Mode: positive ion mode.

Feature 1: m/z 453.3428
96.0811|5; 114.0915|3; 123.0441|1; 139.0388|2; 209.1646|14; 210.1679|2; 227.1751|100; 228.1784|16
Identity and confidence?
Ion formula probably C24H45N4O4+. Retention 1.0 min.
Assigned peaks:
- 96.0811 C6H10N+
- 209.1646 C12H21N2O+
- 227.1751 C12H23N2O2+

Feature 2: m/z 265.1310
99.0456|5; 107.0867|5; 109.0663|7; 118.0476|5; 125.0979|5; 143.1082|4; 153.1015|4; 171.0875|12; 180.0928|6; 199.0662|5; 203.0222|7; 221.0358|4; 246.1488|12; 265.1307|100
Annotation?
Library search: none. Formula: undetermined. Fragments with one fitting formula: 171.0875 C6H11N4O2+. Retention 1.0 min.

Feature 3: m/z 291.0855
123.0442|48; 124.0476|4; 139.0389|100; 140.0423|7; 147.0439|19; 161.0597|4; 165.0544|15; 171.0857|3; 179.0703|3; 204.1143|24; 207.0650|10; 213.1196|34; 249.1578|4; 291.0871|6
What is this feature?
[M+H]+ of C15H14O6, probably epicatechin, Oc1cc(O)c2c(c1)OC(c1ccc(O)c(O)c1)C(O)C2. Likely class: Flavonoids. Retention 1.0 min.
Candidates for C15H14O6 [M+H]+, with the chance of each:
- epicatechin, Oc1cc(O)c2c(c1)OC(c1ccc(O)c(O)c1)C(O)C2, p=80%
- none of these, p=20%
Assigned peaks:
- 123.0442 C7H7O2+
- 139.0389 C7H7O3+
- 147.0439 C9H7O2+
- 165.0544 C9H9O3+
- 207.0650 C11H11O4+
- 291.0871 precursor

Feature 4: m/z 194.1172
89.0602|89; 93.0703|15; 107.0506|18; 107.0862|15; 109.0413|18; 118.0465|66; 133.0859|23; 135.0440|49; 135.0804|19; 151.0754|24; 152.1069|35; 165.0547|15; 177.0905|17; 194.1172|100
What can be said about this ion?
Likely formula C11H15NO2 ([M+H]+, ion C11H16NO2+). Retention 1.0 min.
Assigned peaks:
- 93.0703 C7H9+
- 107.0862 C8H11+
- 135.0440 C8H7O2+
- 151.0754 C9H11O2+
- 152.1069 C9H14NO+
- 177.0905 C11H13O2+
- 194.1172 precursor

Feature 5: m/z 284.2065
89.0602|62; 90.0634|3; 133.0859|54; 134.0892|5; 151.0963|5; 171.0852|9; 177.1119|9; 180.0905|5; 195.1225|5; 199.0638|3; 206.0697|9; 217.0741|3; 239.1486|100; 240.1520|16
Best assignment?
[M+NH4]+ of C12H26O6; best candidate, uncertain: 3,6,9,12,15-Pentaoxaheptadecan-1-ol, CCOCCOCCOCCOCCOCCO. Likely class: Organooxygen compounds. Retention 1.0 min.
Candidates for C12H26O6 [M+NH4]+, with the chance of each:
- 3,6,9,12,15-Pentaoxaheptadecan-1-ol, CCOCCOCCOCCOCCOCCO, p=54%
- none of these, p=46%
Assigned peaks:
- 89.0602 C4H9O2+
- 133.0859 C6H13O3+
- 151.0963 C6H15O4+
- 195.1225 C8H19O5+
- 239.1486 C10H23O6+

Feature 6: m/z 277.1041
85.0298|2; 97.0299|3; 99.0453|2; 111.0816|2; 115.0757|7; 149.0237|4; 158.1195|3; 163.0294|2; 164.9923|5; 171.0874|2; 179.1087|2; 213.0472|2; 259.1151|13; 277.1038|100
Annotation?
Ion formula probably C10H22KO6+. This ion alone may not settle the call. Retention 1.0 min.

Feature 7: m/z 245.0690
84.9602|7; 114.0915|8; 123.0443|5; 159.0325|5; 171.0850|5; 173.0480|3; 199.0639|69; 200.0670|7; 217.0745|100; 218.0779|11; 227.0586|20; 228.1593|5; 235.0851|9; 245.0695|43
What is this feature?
Likely metal adduct ion. Retention 1.1 min.

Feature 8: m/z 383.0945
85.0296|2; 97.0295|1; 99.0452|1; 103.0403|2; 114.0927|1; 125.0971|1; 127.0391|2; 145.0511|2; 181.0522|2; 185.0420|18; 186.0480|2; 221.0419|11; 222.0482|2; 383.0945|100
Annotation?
Likely Benzoic acid + 1O, 2MeO, O-Hex, COc1cc(C(=O)OC2OC(CO)C(O)C(O)C2O)cc(OC)c1O or a close isomer (C15H20O10, [M+Na]+). Likely class: Tannins. Retention 1.1 min.
Candidates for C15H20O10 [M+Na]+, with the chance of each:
- Benzoic acid + 1O, 2MeO, O-Hex, COc1cc(C(=O)OC2OC(CO)C(O)C(O)C2O)cc(OC)c1O, p=13%
- Glucosyringic acid, COc1cc(C(=O)O)cc(OC)c1OC1OC(CO)C(O)C(O)C1O, p=4%
- none of these, p=83%
Assigned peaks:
- 97.0295 C5H5O2+
- 127.0391 C6H7O3+
- 185.0420 C6H10NaO5+
- 221.0419 C9H10NaO5+
- 383.0945 precursor

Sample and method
Species named by the depositors: Bike
Instrument: Q Exactive
Study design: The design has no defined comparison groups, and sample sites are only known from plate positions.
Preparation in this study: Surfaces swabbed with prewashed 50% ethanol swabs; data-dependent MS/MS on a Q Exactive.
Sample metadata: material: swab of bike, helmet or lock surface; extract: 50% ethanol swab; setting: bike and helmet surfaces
Project: Wide MS Course Human Habitat Group 1
Repository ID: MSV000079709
